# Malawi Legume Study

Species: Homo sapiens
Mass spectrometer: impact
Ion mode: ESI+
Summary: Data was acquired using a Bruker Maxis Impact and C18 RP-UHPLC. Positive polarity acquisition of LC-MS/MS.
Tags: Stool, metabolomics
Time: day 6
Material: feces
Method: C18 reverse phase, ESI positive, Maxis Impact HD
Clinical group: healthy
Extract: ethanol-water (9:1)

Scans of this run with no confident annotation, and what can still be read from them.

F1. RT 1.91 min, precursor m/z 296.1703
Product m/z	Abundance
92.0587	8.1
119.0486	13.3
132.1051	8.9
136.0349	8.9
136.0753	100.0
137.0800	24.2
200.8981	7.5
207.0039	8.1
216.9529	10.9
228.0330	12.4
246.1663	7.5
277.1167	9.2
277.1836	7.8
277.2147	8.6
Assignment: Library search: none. Formula candidates: C12H26NO7+, score 0.12.

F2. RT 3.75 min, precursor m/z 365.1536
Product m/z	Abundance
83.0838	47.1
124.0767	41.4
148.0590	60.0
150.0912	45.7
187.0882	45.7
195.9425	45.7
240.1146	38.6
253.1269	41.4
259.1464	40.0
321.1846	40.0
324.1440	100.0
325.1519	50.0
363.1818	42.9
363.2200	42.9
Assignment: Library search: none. Formula: undetermined. By mass alone: 124.0767 C7H10NO+.

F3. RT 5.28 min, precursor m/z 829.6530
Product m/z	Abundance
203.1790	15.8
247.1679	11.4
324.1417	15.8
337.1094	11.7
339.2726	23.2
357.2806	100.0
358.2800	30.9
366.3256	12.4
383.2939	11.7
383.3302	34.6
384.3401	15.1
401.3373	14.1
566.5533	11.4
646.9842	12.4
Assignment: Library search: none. Formula: undetermined.
